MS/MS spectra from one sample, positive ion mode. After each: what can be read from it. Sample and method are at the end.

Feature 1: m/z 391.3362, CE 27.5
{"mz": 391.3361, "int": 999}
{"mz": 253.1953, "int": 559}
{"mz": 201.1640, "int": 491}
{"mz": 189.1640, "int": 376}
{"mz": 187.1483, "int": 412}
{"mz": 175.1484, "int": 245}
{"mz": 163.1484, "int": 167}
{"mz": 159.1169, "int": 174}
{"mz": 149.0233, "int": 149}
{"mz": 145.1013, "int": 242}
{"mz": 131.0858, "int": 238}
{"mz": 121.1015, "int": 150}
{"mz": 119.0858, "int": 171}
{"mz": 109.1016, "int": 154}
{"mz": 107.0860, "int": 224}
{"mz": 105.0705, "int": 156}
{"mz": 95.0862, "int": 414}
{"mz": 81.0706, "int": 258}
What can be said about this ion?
Ion formula probably C29H43+. (p = 0.74).
Assigned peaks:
81.0706 = C6H9+
95.0862 = C7H11+
105.0705 = C8H9+
107.0860 = C8H11+
109.1016 = C8H13+
119.0858 = C9H11+
121.1015 = C9H13+
131.0858 = C10H11+
145.1013 = C11H13+
159.1169 = C12H15+
163.1484 = C12H19+
175.1484 = C13H19+
187.1483 = C14H19+
189.1640 = C14H21+
201.1640 = C15H21+
253.1953 = C19H25+
391.3361 = C29H43+ precursor

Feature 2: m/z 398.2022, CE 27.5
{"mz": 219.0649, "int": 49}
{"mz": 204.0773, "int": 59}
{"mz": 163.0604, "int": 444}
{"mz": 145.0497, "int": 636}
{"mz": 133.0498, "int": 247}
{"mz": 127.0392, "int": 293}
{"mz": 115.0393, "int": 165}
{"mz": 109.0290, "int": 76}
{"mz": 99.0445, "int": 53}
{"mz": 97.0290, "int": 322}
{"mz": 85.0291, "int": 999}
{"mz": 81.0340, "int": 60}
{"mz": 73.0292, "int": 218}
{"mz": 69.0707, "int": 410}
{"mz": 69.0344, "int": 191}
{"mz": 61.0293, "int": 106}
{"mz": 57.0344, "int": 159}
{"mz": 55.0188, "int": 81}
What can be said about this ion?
[M+NH4]+ of C16H28O10; a weak lead is C=C(C)CCOC1OC(COC2OCC(O)C(O)C2O)C(O)C(O)C1O or something close to it. Class: Fatty Acyls. (p = 0.52).
Assigned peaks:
55.0188 = C3H3O+
57.0344 = C3H5O+
61.0293 = C2H5O2+
69.0344 = C4H5O+
69.0707 = C5H9+
73.0292 = C3H5O2+
81.0340 = C5H5O+
85.0291 = C4H5O2+
97.0290 = C5H5O2+
99.0445 = C5H7O2+
109.0290 = C6H5O2+
115.0393 = C5H7O3+
127.0392 = C6H7O3+
133.0498 = C5H9O4+
145.0497 = C6H9O4+
163.0604 = C6H11O5+

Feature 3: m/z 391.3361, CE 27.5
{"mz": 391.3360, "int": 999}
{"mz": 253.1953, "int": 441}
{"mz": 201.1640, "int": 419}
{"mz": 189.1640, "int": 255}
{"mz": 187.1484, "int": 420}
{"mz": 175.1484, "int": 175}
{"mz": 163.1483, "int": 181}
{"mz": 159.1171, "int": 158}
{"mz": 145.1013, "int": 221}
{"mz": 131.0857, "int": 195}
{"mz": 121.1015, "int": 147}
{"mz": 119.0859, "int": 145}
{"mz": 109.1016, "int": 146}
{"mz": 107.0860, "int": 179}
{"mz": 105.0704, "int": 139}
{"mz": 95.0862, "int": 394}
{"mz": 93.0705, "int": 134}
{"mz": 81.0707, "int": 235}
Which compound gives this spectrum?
Ion formula probably C29H43+. (p = 0.74).
Assigned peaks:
81.0707 = C6H9+
93.0705 = C7H9+
95.0862 = C7H11+
105.0704 = C8H9+
107.0860 = C8H11+
109.1016 = C8H13+
119.0859 = C9H11+
121.1015 = C9H13+
131.0857 = C10H11+
145.1013 = C11H13+
159.1171 = C12H15+
163.1483 = C12H19+
175.1484 = C13H19+
187.1484 = C14H19+
189.1640 = C14H21+
201.1640 = C15H21+
253.1953 = C19H25+
391.3360 = C29H43+ precursor

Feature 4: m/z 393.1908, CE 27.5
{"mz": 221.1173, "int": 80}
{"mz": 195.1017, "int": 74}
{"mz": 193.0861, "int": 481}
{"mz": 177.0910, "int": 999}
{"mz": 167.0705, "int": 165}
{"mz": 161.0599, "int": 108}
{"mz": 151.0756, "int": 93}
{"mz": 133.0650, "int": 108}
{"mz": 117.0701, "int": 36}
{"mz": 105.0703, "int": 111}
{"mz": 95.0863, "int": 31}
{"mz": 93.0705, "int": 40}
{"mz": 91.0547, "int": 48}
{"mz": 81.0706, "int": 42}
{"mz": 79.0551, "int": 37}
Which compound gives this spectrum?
Likely formula C21H28O7 ([M+H]+, ion C21H29O7+). (p = 0.75).
Assigned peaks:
81.0706 = C6H9+
91.0547 = C7H7+
93.0705 = C7H9+
105.0703 = C8H9+
133.0650 = C9H9O+
151.0756 = C9H11O2+
161.0599 = C10H9O2+
167.0705 = C9H11O3+
177.0910 = C11H13O2+
193.0861 = C11H13O3+
195.1017 = C11H15O3+
221.1173 = C13H17O3+

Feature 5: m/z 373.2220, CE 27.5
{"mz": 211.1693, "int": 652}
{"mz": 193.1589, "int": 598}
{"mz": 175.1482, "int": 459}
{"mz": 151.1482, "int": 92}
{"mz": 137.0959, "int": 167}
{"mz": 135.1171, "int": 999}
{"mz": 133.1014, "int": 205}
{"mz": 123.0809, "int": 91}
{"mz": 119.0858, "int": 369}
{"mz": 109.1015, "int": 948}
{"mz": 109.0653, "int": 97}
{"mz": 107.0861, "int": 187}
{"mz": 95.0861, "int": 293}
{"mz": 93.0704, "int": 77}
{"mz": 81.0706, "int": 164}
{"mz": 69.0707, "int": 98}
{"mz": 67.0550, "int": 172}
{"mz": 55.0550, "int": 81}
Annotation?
Likely formula C19H32O7 ([M+H]+, ion C19H33O7+). Class: Fatty Acyls. (p = 0.97).
Possible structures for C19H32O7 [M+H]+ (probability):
12% CC1=CC(=O)CC(C)(C)C1CCC(C)OC1OC(CO)C(O)C(O)C1O
88% not listed
Assigned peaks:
55.0550 = C4H7+
67.0550 = C5H7+
69.0707 = C5H9+
81.0706 = C6H9+
93.0704 = C7H9+
95.0861 = C7H11+
107.0861 = C8H11+
109.0653 = C7H9O+
109.1015 = C8H13+
119.0858 = C9H11+
123.0809 = C8H11O+
133.1014 = C10H13+
135.1171 = C10H15+
137.0959 = C9H13O+
151.1482 = C11H19+
175.1482 = C13H19+
193.1589 = C13H21O+
211.1693 = C13H23O2+

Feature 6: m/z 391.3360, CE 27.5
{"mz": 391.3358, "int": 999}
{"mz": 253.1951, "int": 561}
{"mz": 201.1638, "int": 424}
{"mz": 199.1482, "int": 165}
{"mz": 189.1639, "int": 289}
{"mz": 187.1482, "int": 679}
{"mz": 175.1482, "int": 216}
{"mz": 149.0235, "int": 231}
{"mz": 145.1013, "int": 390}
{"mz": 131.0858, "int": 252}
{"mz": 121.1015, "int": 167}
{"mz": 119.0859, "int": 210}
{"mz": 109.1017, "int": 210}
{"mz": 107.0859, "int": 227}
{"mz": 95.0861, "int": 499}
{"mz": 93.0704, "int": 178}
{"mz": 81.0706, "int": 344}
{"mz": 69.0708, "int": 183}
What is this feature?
Ion formula probably C29H43+. (p = 0.74).
Assigned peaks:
69.0708 = C5H9+
81.0706 = C6H9+
93.0704 = C7H9+
95.0861 = C7H11+
107.0859 = C8H11+
109.1017 = C8H13+
119.0859 = C9H11+
121.1015 = C9H13+
131.0858 = C10H11+
145.1013 = C11H13+
175.1482 = C13H19+
187.1482 = C14H19+
189.1639 = C14H21+
199.1482 = C15H19+
201.1638 = C15H21+
253.1951 = C19H25+
391.3358 = C29H43+ precursor

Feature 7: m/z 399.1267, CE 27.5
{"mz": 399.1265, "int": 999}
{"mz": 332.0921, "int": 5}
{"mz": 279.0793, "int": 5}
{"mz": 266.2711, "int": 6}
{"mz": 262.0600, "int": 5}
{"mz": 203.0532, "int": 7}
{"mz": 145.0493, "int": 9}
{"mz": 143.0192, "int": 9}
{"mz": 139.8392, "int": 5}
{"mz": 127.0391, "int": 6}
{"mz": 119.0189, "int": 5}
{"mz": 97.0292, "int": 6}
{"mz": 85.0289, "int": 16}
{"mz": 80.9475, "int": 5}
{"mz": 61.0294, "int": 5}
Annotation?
Ion formula probably C16H24NaO10+. (p = 0.85).
Possible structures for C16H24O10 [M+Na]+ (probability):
18% Guaiacylglycerol 1-glucoside, COc1cc(C(OC2OC(CO)C(O)C(O)C2O)C(O)CO)ccc1O
82% not listed
Assigned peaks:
61.0294 = C2H5O2+
85.0289 = C4H5O2+
97.0292 = C5H5O2+
127.0391 = C6H7O3+
143.0192 = C2H7O7+
145.0493 = C6H9O4+
203.0532 = C6H12NaO6+
399.1265 = C16H24NaO10+ precursor

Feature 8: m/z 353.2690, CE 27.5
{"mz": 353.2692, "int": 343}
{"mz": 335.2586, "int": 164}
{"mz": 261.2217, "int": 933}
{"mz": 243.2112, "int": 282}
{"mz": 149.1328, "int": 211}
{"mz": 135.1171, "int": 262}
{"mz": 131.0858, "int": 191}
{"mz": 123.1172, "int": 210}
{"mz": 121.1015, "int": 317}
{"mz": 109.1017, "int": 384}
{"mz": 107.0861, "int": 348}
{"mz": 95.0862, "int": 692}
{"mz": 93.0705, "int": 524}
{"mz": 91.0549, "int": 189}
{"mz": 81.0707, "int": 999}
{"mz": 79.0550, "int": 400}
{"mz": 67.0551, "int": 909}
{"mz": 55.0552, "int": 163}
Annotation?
A weak lead: MG 18:3, C21H36O4, [M+H]+. (p = 0.57).
Assigned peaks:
55.0552 = C4H7+
67.0551 = C5H7+
79.0550 = C6H7+
81.0707 = C6H9+
91.0549 = C7H7+
93.0705 = C7H9+
95.0862 = C7H11+
107.0861 = C8H11+
109.1017 = C8H13+
121.1015 = C9H13+
123.1172 = C9H15+
131.0858 = C10H11+
135.1171 = C10H15+
149.1328 = C11H17+
243.2112 = C18H27+
261.2217 = C18H29O+
335.2586 = C21H35O3+
353.2692 = C21H37O4+ precursor

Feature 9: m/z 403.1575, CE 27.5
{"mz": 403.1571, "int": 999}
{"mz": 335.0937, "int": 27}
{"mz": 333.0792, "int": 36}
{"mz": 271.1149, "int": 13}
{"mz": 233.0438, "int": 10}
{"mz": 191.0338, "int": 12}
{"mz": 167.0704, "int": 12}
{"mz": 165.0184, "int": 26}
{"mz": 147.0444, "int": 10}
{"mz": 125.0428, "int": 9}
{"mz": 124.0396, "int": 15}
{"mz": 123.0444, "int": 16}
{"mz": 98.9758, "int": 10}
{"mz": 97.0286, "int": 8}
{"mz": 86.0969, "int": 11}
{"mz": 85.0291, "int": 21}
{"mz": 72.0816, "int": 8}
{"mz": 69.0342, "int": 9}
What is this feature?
Mass differences fit C5H8O4 to 271.1149. Small ions: 124.0396 C6H6NO2+, 123.0444 C7H7O2+, 97.0286 C5H5O2+, 86.0969 C5H12N+, 85.0291 C4H5O2+, 69.0342 C4H5O+. Commonly read as 86.0969 (leucine or isoleucine immonium), though other structures fit. Formula: undetermined. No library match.

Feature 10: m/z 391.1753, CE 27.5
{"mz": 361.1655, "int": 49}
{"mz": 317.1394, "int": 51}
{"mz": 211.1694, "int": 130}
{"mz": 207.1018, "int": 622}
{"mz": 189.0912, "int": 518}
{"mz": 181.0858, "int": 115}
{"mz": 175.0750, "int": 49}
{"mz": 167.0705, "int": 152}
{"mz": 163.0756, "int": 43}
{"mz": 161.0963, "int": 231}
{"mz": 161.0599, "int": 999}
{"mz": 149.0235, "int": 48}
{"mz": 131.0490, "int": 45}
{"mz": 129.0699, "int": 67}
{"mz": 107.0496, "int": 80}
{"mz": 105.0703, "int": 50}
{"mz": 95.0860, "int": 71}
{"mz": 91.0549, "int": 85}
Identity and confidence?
Likely formula C21H26O7 ([M+H]+, ion C21H27O7+). (p = 0.81).
Assigned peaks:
91.0549 = C7H7+
95.0860 = C7H11+
105.0703 = C8H9+
107.0496 = C7H7O+
129.0699 = C10H9+
131.0490 = C9H7O+
149.0235 = C8H5O3+
161.0599 = C10H9O2+
161.0963 = C11H13O+
163.0756 = C10H11O2+
167.0705 = C9H11O3+
175.0750 = C11H11O2+
181.0858 = C10H13O3+
189.0912 = C12H13O2+
207.1018 = C12H15O3+
211.1694 = C13H23O2+
317.1394 = C18H21O5+
361.1655 = C20H25O6+

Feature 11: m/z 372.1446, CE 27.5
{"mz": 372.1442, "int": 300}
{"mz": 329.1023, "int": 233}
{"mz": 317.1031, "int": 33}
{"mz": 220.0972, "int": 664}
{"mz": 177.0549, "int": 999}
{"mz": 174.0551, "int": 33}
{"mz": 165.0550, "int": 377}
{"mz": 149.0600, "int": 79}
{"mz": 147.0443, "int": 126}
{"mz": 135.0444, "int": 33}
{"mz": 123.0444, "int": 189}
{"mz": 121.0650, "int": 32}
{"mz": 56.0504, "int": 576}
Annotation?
Likely formula C20H21NO6 ([M+H]+, ion C20H22NO6+). (p = 0.78).
Assigned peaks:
56.0504 = C3H6N+
123.0444 = C7H7O2+
147.0443 = C9H7O2+
149.0600 = C9H9O2+
165.0550 = C9H9O3+
177.0549 = C10H9O3+
220.0972 = C12H14NO3+
329.1023 = C18H17O6+
372.1442 = C20H22NO6+ precursor

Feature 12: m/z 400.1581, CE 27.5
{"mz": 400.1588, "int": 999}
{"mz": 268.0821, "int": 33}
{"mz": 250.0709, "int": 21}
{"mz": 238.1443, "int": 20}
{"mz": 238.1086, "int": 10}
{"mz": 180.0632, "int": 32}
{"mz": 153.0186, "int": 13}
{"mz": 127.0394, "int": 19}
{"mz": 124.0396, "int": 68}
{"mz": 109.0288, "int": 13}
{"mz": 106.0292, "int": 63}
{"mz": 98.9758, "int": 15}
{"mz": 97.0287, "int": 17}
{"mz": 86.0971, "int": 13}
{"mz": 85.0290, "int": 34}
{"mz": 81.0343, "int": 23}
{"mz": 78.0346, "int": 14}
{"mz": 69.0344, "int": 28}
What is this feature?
Small ions: 127.0394 C6H7O3+, 124.0396 C6H6NO2+, 109.0288 C6H5O2+, 97.0287 C5H5O2+, 86.0971 C5H12N+, 85.0290 C4H5O2+, 81.0343 C5H5O+, 78.0346 C5H4N+. Commonly read as 86.0971 (leucine or isoleucine immonium), though other structures fit. Formula: undetermined. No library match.

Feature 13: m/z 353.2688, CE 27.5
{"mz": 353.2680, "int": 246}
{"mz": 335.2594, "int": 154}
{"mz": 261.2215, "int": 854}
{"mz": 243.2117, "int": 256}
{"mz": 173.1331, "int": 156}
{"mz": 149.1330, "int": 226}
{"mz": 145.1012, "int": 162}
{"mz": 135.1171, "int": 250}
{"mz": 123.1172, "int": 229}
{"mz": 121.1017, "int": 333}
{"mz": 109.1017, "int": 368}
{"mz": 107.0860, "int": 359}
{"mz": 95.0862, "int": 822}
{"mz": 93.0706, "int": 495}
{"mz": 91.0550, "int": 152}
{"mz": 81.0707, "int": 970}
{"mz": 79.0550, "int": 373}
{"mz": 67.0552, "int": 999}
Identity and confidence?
A weak lead: MG 18:3, C21H36O4, [M+H]+. (p = 0.57).
Assigned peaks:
67.0552 = C5H7+
79.0550 = C6H7+
81.0707 = C6H9+
91.0550 = C7H7+
93.0706 = C7H9+
95.0862 = C7H11+
107.0860 = C8H11+
109.1017 = C8H13+
121.1017 = C9H13+
123.1172 = C9H15+
135.1171 = C10H15+
145.1012 = C11H13+
149.1330 = C11H17+
173.1331 = C13H17+
243.2117 = C18H27+
261.2215 = C18H29O+
335.2594 = C21H35O3+
353.2680 = C21H37O4+ precursor

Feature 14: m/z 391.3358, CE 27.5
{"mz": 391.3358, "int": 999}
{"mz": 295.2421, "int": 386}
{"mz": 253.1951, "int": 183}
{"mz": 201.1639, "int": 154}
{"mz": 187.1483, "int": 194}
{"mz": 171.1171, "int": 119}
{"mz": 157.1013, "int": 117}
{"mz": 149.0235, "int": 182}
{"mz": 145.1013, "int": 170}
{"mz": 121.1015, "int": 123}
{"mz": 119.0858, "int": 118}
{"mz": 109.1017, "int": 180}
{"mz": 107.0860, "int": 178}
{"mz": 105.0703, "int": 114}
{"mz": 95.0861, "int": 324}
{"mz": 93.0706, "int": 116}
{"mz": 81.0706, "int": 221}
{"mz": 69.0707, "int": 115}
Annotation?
Ion formula probably C29H43+. (p = 0.68).
Assigned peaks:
69.0707 = C5H9+
81.0706 = C6H9+
93.0706 = C7H9+
95.0861 = C7H11+
105.0703 = C8H9+
107.0860 = C8H11+
109.1017 = C8H13+
119.0858 = C9H11+
121.1015 = C9H13+
145.1013 = C11H13+
157.1013 = C12H13+
171.1171 = C13H15+
187.1483 = C14H19+
201.1639 = C15H21+
253.1951 = C19H25+
295.2421 = C22H31+
391.3358 = C29H43+ precursor

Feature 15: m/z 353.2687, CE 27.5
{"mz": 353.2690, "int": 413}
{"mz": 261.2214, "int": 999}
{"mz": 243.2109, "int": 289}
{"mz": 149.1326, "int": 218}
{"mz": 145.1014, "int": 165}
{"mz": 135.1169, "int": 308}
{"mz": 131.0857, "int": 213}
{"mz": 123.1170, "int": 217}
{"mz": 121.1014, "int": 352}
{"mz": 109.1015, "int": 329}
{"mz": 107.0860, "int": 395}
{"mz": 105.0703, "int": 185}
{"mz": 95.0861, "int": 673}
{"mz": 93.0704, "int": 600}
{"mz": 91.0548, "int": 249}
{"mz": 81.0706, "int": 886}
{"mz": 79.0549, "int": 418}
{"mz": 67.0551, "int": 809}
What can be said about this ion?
A weak lead: MG 18:3, C21H36O4, [M+H]+. (p = 0.57).
Assigned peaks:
67.0551 = C5H7+
79.0549 = C6H7+
81.0706 = C6H9+
91.0548 = C7H7+
93.0704 = C7H9+
95.0861 = C7H11+
105.0703 = C8H9+
107.0860 = C8H11+
109.1015 = C8H13+
121.1014 = C9H13+
123.1170 = C9H15+
131.0857 = C10H11+
135.1169 = C10H15+
145.1014 = C11H13+
149.1326 = C11H17+
243.2109 = C18H27+
261.2214 = C18H29O+
353.2690 = C21H37O4+ precursor

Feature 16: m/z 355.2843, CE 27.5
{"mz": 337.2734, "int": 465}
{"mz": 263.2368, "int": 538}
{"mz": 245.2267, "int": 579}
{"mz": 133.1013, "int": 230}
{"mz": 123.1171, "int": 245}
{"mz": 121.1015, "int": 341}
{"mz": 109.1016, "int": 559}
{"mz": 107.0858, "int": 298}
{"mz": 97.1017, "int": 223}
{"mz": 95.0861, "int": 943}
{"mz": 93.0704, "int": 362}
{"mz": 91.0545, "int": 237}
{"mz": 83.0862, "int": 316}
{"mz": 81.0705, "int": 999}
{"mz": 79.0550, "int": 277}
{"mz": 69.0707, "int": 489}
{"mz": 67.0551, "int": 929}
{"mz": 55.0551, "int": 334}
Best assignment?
Likely formula C21H38O4 ([M+H]+, ion C21H39O4+). (p = 0.96).
Assigned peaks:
55.0551 = C4H7+
67.0551 = C5H7+
69.0707 = C5H9+
79.0550 = C6H7+
81.0705 = C6H9+
83.0862 = C6H11+
91.0545 = C7H7+
93.0704 = C7H9+
95.0861 = C7H11+
97.1017 = C7H13+
107.0858 = C8H11+
109.1016 = C8H13+
121.1015 = C9H13+
123.1171 = C9H15+
133.1013 = C10H13+
245.2267 = C18H29+
263.2368 = C18H31O+
337.2734 = C21H37O3+

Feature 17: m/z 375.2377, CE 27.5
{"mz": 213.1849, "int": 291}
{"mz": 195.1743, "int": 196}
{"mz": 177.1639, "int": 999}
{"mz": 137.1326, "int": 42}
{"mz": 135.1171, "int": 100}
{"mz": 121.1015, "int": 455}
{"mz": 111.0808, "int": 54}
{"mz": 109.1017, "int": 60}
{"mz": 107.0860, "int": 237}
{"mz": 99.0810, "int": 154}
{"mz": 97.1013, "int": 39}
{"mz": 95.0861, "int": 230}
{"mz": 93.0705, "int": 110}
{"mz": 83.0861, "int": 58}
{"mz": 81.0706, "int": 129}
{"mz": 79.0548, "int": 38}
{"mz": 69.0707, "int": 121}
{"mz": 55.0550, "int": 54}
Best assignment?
[M+H]+ of C19H34O7; a weak lead is Tsangane L 3-glucoside, CC1=C(CCC(C)O)C(C)(C)CC(OC2OC(CO)C(O)C(O)C2O)C1 or something close to it. Class: Prenol lipids. (p = 0.63).
Possible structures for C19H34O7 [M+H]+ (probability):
33% Tsangane L 3-glucoside, CC1=C(CCC(C)O)C(C)(C)CC(OC2OC(CO)C(O)C(O)C2O)C1
12% CC1=C(CCC(C)OC2OC(CO)C(O)C(O)C2O)C(C)(C)CC(O)C1
55% not listed
Assigned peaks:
55.0550 = C4H7+
69.0707 = C5H9+
81.0706 = C6H9+
83.0861 = C6H11+
93.0705 = C7H9+
95.0861 = C7H11+
99.0810 = C6H11O+
107.0860 = C8H11+
109.1017 = C8H13+
111.0808 = C7H11O+
121.1015 = C9H13+
135.1171 = C10H15+
137.1326 = C10H17+
177.1639 = C13H21+
195.1743 = C13H23O+
213.1849 = C13H25O2+

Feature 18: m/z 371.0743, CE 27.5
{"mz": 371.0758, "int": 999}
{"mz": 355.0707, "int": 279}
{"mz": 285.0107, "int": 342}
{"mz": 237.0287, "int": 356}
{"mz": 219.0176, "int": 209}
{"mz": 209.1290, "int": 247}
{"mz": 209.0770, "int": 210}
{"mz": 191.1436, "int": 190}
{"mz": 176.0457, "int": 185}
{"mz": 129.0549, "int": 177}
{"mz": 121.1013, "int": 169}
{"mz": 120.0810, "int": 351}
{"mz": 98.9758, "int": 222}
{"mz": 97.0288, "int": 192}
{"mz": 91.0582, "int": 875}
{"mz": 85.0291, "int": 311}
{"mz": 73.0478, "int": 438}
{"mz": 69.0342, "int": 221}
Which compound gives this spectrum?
Small ions: 129.0549 C6H9O3+, 121.1013 C9H13+, 120.0810 C8H10N+, 97.0288 C5H5O2+, 85.0291 C4H5O2+, 69.0342 C4H5O+. Commonly read as 120.0810 (phenylalanine immonium), though other structures fit. Formula: undetermined. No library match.

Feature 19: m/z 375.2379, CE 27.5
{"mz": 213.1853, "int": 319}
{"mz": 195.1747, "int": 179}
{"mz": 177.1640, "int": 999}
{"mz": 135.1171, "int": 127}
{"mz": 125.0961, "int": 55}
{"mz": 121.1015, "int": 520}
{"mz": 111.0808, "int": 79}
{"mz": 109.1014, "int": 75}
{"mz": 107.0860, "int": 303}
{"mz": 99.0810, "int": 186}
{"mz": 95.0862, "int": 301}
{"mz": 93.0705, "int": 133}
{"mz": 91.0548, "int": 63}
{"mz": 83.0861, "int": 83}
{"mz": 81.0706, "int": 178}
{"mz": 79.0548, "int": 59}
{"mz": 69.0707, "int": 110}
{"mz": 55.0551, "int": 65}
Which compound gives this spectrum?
[M+H]+ of C19H34O7; a weak lead is Tsangane L 3-glucoside, CC1=C(CCC(C)O)C(C)(C)CC(OC2OC(CO)C(O)C(O)C2O)C1 or something close to it. Class: Prenol lipids. (p = 0.62).
Possible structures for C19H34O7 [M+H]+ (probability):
32% Tsangane L 3-glucoside, CC1=C(CCC(C)O)C(C)(C)CC(OC2OC(CO)C(O)C(O)C2O)C1
12% CC1=C(CCC(C)OC2OC(CO)C(O)C(O)C2O)C(C)(C)CC(O)C1
56% not listed
Assigned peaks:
55.0551 = C4H7+
69.0707 = C5H9+
79.0548 = C6H7+
81.0706 = C6H9+
83.0861 = C6H11+
91.0548 = C7H7+
93.0705 = C7H9+
95.0862 = C7H11+
99.0810 = C6H11O+
107.0860 = C8H11+
109.1014 = C8H13+
111.0808 = C7H11O+
121.1015 = C9H13+
125.0961 = C8H13O+
135.1171 = C10H15+
177.1640 = C13H21+
195.1747 = C13H23O+
213.1853 = C13H25O2+

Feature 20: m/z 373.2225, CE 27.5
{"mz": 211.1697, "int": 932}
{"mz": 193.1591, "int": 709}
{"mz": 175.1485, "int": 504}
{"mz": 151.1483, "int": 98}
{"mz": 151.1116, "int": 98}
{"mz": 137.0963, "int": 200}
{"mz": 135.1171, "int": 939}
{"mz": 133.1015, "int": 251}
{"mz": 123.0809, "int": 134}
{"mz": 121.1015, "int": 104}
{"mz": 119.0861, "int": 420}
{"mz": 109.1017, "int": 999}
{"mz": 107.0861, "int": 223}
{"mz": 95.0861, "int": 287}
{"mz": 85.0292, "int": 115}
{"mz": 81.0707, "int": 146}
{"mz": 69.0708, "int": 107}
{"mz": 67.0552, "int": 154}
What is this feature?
Likely formula C19H32O7 ([M+H]+, ion C19H33O7+). Class: Fatty Acyls. (p = 0.97).
Possible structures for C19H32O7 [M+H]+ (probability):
12% CC1=CC(=O)CC(C)(C)C1CCC(C)OC1OC(CO)C(O)C(O)C1O
88% not listed
Assigned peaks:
67.0552 = C5H7+
69.0708 = C5H9+
81.0707 = C6H9+
85.0292 = C4H5O2+
95.0861 = C7H11+
107.0861 = C8H11+
109.1017 = C8H13+
119.0861 = C9H11+
121.1015 = C9H13+
123.0809 = C8H11O+
133.1015 = C10H13+
135.1171 = C10H15+
137.0963 = C9H13O+
151.1116 = C10H15O+
151.1483 = C11H19+
175.1485 = C13H19+
193.1591 = C13H21O+
211.1697 = C13H23O2+

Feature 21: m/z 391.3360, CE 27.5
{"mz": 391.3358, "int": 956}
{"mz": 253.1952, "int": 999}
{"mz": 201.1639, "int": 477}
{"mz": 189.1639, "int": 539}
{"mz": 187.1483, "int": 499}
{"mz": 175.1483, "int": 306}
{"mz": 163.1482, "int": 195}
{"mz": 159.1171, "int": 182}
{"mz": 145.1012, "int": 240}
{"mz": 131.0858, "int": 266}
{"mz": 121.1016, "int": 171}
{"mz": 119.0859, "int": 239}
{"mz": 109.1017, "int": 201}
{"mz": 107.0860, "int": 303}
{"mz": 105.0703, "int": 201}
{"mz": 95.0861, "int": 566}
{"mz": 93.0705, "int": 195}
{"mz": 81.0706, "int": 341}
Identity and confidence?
Ion formula probably C29H43+. (p = 0.68).
Assigned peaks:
81.0706 = C6H9+
93.0705 = C7H9+
95.0861 = C7H11+
105.0703 = C8H9+
107.0860 = C8H11+
109.1017 = C8H13+
119.0859 = C9H11+
121.1016 = C9H13+
131.0858 = C10H11+
145.1012 = C11H13+
159.1171 = C12H15+
163.1482 = C12H19+
175.1483 = C13H19+
187.1483 = C14H19+
189.1639 = C14H21+
201.1639 = C15H21+
253.1952 = C19H25+
391.3358 = C29H43+ precursor

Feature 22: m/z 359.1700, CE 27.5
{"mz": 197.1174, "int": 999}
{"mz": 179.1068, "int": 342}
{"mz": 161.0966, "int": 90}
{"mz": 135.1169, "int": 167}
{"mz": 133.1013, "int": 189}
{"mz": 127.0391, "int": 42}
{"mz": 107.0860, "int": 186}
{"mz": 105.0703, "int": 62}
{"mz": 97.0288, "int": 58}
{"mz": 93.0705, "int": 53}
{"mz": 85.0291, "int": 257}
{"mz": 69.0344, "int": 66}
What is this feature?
[M+H]+ of C17H26O8; a weak lead is CC1(C)CC(OC2OC(CO)C(O)C(O)C2O)CC2(C)OC(=O)C=C12 or something close to it. Class: Organooxygen compounds. (p = 0.61).
Possible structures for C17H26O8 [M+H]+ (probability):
61% CC1(C)CC(OC2OC(CO)C(O)C(O)C2O)CC2(C)OC(=O)C=C12
39% not listed
Assigned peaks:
69.0344 = C4H5O+
85.0291 = C4H5O2+
93.0705 = C7H9+
97.0288 = C5H5O2+
105.0703 = C8H9+
107.0860 = C8H11+
127.0391 = C6H7O3+
133.1013 = C10H13+
135.1169 = C10H15+
161.0966 = C11H13O+
179.1068 = C11H15O2+
197.1174 = C11H17O3+

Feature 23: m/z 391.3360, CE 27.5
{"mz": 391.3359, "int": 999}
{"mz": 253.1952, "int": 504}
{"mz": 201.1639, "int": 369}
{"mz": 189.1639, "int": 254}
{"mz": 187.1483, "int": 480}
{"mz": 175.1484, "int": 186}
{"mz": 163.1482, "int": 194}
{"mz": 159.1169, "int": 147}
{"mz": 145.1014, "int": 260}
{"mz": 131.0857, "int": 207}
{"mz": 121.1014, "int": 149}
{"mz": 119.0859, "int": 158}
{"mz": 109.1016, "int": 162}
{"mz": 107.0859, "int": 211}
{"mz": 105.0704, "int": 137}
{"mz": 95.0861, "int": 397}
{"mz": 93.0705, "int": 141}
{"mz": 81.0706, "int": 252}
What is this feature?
Ion formula probably C29H43+. (p = 0.74).
Assigned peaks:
81.0706 = C6H9+
93.0705 = C7H9+
95.0861 = C7H11+
105.0704 = C8H9+
107.0859 = C8H11+
109.1016 = C8H13+
119.0859 = C9H11+
121.1014 = C9H13+
131.0857 = C10H11+
145.1014 = C11H13+
159.1169 = C12H15+
163.1482 = C12H19+
175.1484 = C13H19+
187.1483 = C14H19+
189.1639 = C14H21+
201.1639 = C15H21+
253.1952 = C19H25+
391.3359 = C29H43+ precursor

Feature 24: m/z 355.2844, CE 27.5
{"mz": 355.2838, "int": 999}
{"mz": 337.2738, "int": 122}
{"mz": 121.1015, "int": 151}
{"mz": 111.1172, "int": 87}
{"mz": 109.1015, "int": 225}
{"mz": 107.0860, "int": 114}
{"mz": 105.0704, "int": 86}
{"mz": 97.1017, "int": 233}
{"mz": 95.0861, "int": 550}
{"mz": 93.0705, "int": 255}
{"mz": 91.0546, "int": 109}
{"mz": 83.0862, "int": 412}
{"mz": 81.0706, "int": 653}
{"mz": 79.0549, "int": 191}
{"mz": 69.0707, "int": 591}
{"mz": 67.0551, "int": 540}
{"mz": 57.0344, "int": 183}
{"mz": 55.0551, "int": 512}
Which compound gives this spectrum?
Likely formula C21H38O4 ([M+H]+, ion C21H39O4+). (p = 0.94).
Assigned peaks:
55.0551 = C4H7+
57.0344 = C3H5O+
67.0551 = C5H7+
69.0707 = C5H9+
79.0549 = C6H7+
81.0706 = C6H9+
83.0862 = C6H11+
91.0546 = C7H7+
93.0705 = C7H9+
95.0861 = C7H11+
97.1017 = C7H13+
105.0704 = C8H9+
107.0860 = C8H11+
109.1015 = C8H13+
111.1172 = C8H15+
121.1015 = C9H13+
337.2738 = C21H37O3+
355.2838 = C21H39O4+ precursor

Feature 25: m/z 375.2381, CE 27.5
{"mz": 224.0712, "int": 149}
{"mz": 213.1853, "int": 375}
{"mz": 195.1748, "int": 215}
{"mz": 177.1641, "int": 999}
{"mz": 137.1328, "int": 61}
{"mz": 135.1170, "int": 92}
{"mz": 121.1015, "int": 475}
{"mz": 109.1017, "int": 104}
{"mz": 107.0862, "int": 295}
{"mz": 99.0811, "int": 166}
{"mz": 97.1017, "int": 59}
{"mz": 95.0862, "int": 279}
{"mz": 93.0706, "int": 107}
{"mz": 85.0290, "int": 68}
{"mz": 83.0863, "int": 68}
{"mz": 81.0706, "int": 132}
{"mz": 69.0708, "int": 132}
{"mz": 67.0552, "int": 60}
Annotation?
[M+H]+ of C19H34O7; a weak lead is Tsangane L 3-glucoside, CC1=C(CCC(C)O)C(C)(C)CC(OC2OC(CO)C(O)C(O)C2O)C1 or something close to it. Class: Prenol lipids. (p = 0.62).
Possible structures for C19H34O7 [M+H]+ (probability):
32% Tsangane L 3-glucoside, CC1=C(CCC(C)O)C(C)(C)CC(OC2OC(CO)C(O)C(O)C2O)C1
12% CC1=C(CCC(C)OC2OC(CO)C(O)C(O)C2O)C(C)(C)CC(O)C1
56% not listed
Assigned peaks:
67.0552 = C5H7+
69.0708 = C5H9+
81.0706 = C6H9+
83.0863 = C6H11+
85.0290 = C4H5O2+
93.0706 = C7H9+
95.0862 = C7H11+
97.1017 = C7H13+
99.0811 = C6H11O+
107.0862 = C8H11+
109.1017 = C8H13+
121.1015 = C9H13+
135.1170 = C10H15+
137.1328 = C10H17+
177.1641 = C13H21+
195.1748 = C13H23O+
213.1853 = C13H25O2+

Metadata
Source given for the study: Camellia sinensis
Mass spectrometer: Q Exactive
Study: Reference metabolome of Camellia sinensis, several tissues, redundant spectra removed
